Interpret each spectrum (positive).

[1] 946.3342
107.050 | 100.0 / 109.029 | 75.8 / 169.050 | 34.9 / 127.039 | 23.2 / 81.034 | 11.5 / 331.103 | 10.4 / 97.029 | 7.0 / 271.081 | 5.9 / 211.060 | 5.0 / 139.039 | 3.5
Best ion formula, uncertain: C45H56NO21+. Class: Lignan glycosides. Confidence 0.61. CE 27.5.

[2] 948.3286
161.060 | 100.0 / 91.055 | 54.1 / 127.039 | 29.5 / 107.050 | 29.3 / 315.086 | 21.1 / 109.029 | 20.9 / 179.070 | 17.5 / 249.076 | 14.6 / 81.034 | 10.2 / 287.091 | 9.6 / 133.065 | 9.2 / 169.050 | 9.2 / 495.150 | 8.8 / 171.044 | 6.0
Small ions: 127.039 C6H7O3+, 109.029 C6H5O2+, 107.050 C7H7O+, 91.055 C7H7+, 81.034 C5H5O+. Commonly read as 91.055 (benzyl or tropylium), though other structures fit. CE 27.5.

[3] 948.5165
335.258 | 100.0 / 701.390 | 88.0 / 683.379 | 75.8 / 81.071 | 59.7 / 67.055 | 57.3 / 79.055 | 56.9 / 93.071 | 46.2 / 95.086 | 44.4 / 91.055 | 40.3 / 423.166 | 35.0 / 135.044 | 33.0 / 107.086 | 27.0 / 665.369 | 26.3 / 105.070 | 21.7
Small ions: 95.086 C7H11+, 93.071 C7H9+, 91.055 C7H7+, 81.071 C6H9+, 79.055 C6H7+. Commonly read as 91.055 (benzyl or tropylium), though other structures fit. CE 27.5.

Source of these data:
Source given for the study: Arundina graminifolia
Mass spectrometer: Q Exactive
Data set: Reference metabolome of Arundina graminifolia, several tissues, redundant spectra removed
